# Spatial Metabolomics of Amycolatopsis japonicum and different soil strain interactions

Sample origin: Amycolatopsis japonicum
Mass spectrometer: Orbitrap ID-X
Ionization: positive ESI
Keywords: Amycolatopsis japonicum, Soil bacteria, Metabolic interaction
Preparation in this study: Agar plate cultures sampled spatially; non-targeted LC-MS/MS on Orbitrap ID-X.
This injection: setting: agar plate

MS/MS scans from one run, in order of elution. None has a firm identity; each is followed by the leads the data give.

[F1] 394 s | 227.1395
strong (>30%): 86.0962 [C5H12N+] 86.0599 [C4H8NO+] 57.0698 [C4H9+] 68.0493 [C4H6N+]
medium (5-30%): 114.0549 [C5H8NO2+] 227.1395 [C11H19N2O3+ precursor] 55.0541 [C4H7+] 70.0650 [C4H8N+] 69.0699 [C5H9+] 93.0697 [C7H9+] 81.0697 [C6H9+] 79.0539 [C6H7+] 100.1119 [C6H14N+] 95.0855 [C7H11+] 67.0541 [C5H7+] 72.0439 [C3H6NO+] 114.0914 [C6H12NO+] 153.1391 [C9H17N2+]
weak (<5%): 167.1430 83.0491 [C5H7O+] 84.0806 [C5H10N+]
-> Tentatively cyclo(L-Leu-L-4-Hyp), CC(C)CC1NC(=O)C2CC(O)CN2C1=O or a related isomer (C11H18N2O3, [M+H]+). Class: Carboxylic acids and derivatives.
Ranked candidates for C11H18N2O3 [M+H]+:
cyclo(L-Leu-L-4-Hyp), CC(C)CC1NC(=O)C2CC(O)CN2C1=O 0.41
CC(C)CC1NC(=O)C2C(O)CCN2C1=O 0.26
CCC(C)C1NC(=O)C2C(O)CCN2C1=O 0.05
CCC(C)C1NC(=O)C2CCC(O)N2C1=O 0.04
CC(C)CC1N=C(O)C2CCC(O)N2C1=O 0.03
none of these 0.21

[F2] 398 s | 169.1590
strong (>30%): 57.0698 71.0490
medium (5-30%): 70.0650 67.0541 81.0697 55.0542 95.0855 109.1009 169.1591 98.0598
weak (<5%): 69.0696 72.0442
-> Small ions: 109.1009 C8H13+, 95.0855 C7H11+, 81.0697 C6H9+, 71.0490 C4H7O+, 67.0541 C5H7+, 57.0698 C4H9+, 55.0542 C4H7+. No formula scored well. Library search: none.

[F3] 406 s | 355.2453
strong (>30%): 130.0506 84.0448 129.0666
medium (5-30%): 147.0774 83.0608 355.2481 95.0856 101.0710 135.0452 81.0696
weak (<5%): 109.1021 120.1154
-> Small ions: 101.0710 C4H9N2O+, 95.0856 C7H11+, 84.0448 C4H6NO+, 83.0608 C4H7N2+, 81.0696 C6H9+. No formula scored well. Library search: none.

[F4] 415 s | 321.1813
strong (>30%): 83.0489 [C5H7O+] 221.1291 [C12H17N2O2+] 239.1395 [C12H19N2O3+]
medium (5-30%): 193.1338 [C11H17N2O+] 161.0580
-> Ion C17H25N2O4+, likely [M+H]+ of C17H24N2O4; structure open.

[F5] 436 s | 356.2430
strong (>30%): 130.0506 [C5H8NO3+] 148.0614 84.0447 [C4H6NO+] 102.0554 [C4H8NO2+]
medium (5-30%): 95.0860 [C7H11+] 69.0701 [C5H9+] 109.1017 [C8H13+] 135.1178
weak (<5%): 81.0704 [C6H9+]
-> A weak lead: FA 14:1 amide of glutamic acid, C19H33NO5, [M+H]+.

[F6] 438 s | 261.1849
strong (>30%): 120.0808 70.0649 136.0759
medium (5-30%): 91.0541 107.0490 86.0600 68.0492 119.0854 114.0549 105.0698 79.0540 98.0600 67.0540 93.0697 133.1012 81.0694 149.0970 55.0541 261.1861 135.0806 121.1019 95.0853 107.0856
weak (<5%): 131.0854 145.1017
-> Small ions: 135.0806 C9H11O+, 133.1012 C10H13+, 119.0854 C9H11+, 107.0856 C8H11+, 107.0490 C7H7O+, 105.0698 C8H9+, 95.0853 C7H11+, 93.0697 C7H9+, 91.0541 C7H7+, 81.0694 C6H9+, 79.0540 C6H7+, 70.0649 C4H8N+, 68.0492 C4H6N+, 67.0540 C5H7+, 55.0541 C4H7+. No formula scored well. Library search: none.

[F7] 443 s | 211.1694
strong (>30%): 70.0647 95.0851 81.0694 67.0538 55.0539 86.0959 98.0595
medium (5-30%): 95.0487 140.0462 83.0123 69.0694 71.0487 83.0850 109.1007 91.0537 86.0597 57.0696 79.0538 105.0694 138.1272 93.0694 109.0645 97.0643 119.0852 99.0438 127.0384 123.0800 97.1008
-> Small ions: 109.1007 C8H13+, 109.0645 C7H9O+, 99.0438 C5H7O2+, 97.1008 C7H13+, 95.0851 C7H11+, 93.0694 C7H9+, 83.0850 C6H11+, 83.0123 C4H3O2+, 81.0694 C6H9+, 79.0538 C6H7+, 69.0694 C5H9+, 67.0538 C5H7+, 57.0696 C4H9+, 55.0539 C4H7+. No formula scored well. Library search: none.

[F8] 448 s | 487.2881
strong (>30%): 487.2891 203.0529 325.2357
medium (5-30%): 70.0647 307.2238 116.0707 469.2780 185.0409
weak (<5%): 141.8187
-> Mass differences fit H2O to 469.2780, C6H10O5 to 325.2357, C6H12O6 to 307.2238. Small ions: 116.0707 C5H10NO2+, 70.0647 C4H8N+. No formula scored well. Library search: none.

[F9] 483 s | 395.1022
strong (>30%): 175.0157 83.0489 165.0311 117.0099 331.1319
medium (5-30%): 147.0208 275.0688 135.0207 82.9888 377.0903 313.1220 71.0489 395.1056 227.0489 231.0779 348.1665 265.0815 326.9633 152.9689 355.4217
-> Mass differences fit H2O to 377.0903. Small ions: 83.0489 C5H7O+, 71.0489 C4H7O+. No formula scored well. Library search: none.

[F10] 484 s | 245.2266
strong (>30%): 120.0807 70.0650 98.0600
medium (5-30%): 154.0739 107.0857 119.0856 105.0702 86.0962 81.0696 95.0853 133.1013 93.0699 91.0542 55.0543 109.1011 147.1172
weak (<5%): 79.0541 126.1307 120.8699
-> Small ions: 147.1172 C11H15+, 133.1013 C10H13+, 119.0856 C9H11+, 109.1011 C8H13+, 107.0857 C8H11+, 105.0702 C8H9+, 95.0853 C7H11+, 93.0699 C7H9+, 91.0542 C7H7+, 81.0696 C6H9+, 55.0543 C4H7+. No formula scored well. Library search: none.

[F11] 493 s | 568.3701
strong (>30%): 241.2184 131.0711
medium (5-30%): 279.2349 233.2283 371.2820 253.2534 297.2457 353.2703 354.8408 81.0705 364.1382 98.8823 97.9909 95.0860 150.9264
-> Ion formula probably C27H54NO11+.

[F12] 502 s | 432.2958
strong (>30%): 148.0604 [C5H10NO4+] 130.0498 [C5H8NO3+] 84.0442 [C4H6NO+] 102.0548 [C4H8NO2+]
medium (5-30%): 285.2430 [C17H33O3+] 109.1011 [C8H13+] 81.0697 [C6H9+] 83.0851 [C6H11+] 69.0698 [C5H9+] 231.2104 [C17H27+] 89.0596 [C4H9O2+] 249.2211 [C17H29O+] 95.0852 [C7H11+]
weak (<5%): 329.2297
-> Ion formula probably C22H42NO7+.

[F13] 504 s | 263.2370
strong (>30%): 95.0854 [C7H11+] 81.0697 [C6H9+] 109.1010 [C8H13+] 67.0540 [C5H7+] 93.0698 [C7H9+] 69.0697 [C5H9+] 107.0854 [C8H11+]
medium (5-30%): 133.1010 [C10H13+] 105.0697 [C8H9+] 57.0697 [C4H9+] 55.0541 [C4H7+] 147.1171 [C11H15+] 121.1012 [C9H13+] 135.1168 [C10H15+] 123.1167 [C9H15+] 91.0541 [C7H7+] 79.0540 [C6H7+] 119.0855 [C9H11+] 83.0852 [C6H11+] 161.1326 [C12H17+] 245.2276 149.1324 [C11H17+] 97.0646 [C6H9O+] 263.2382 [C18H31O+ precursor] 111.0803 [C7H11O+] 151.1119 [C10H15O+] 175.1481 [C13H19+] 137.0967 [C9H13O+]
-> The ion is C18H31O+. Class: Fatty Acyls.

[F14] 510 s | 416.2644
strong (>30%): 84.0442 [C4H6NO+] 130.0499 [C5H8NO3+] 102.0548 [C4H8NO2+] 148.0604 [C5H10NO4+]
medium (5-30%): 287.2207 [C16H31O4+] 268.2281 250.2176 95.0857 [C7H11+] 269.2126 149.1326 [C11H17+] 316.7659 89.0600 [C4H9O2+]
-> Likely 2-(15-carboxypentadecanoylamino)pentanedioic acid, O=C(O)CCCCCCCCCCCCCCC(=O)NC(CCC(=O)O)C(=O)O or a close isomer (C21H37NO7, [M+H]+). Class: Carboxylic acids and derivatives.
Ranked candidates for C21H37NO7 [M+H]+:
2-(15-carboxypentadecanoylamino)pentanedioic acid, O=C(O)CCCCCCCCCCCCCCC(=O)NC(CCC(=O)O)C(=O)O 0.80
none of these 0.20

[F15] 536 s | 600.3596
strong (>30%): 89.0601 [C4H9O2+] 133.0868 [C6H13O3+] 223.2076 241.2182
medium (5-30%): 415.2585 205.1964 177.1130 [C8H17O4+] 85.0286 [C4H5O2+] 97.0289 [C5H5O2+] 127.0396 [C6H7O3+] 499.4557 87.0445 [C4H7O2+] 149.1335 403.2713 145.0499 [C6H9O4+] 83.0855 [C6H11+] 556.7029 473.1966 104.0364 333.8522 224.7824 283.1830
weak (<5%): 162.0959 223.2292 111.0810 [C7H11O+]
-> Ion formula probably C27H54NO13+.

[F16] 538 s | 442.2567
strong (>30%): 270.2434 [C16H32NO2+]
medium (5-30%): 84.0442 [C4H6NO+] 130.0499 [C5H8NO3+] 252.2328 [C16H30NO+] 102.0554 [C4H8NO2+] 148.0607 [C5H10NO4+] 89.0597 [C4H9O2+] 277.2176 133.0864 [C6H13O3+] 159.1506 416.3404
weak (<5%): 226.1203 [C8H21NO4P+]
-> Ion formula probably C19H41NO8P+. Another ion of the same compound would help confirm this.

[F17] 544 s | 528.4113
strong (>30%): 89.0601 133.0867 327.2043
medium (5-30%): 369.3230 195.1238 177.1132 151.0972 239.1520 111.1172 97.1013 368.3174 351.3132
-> Small ions: 111.1172 C8H15+, 97.1013 C7H13+, 89.0601 C4H9O2+. No formula scored well. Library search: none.

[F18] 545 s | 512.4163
strong (>30%): 89.0601 [C4H9O2+] 133.0867 [C6H13O3+] 327.2041
medium (5-30%): 283.1773 177.1139 [C11H15NO+•] 76.8721
-> Ion formula probably C26H58NO8+. The call may need more than this one scan.
Ranked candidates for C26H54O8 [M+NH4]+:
Dodecylheptaglycol, CCCCCCCCCCCCOCCOCCOCCOCCOCCOCCOCCO 0.39
none of these 0.61

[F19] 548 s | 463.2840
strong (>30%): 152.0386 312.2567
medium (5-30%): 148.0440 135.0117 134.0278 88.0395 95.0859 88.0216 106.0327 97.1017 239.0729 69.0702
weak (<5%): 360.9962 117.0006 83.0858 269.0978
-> Small ions: 97.1017 C7H13+, 95.0859 C7H11+, 88.0395 C3H6NO2+, 69.0702 C5H9+. No formula scored well. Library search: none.
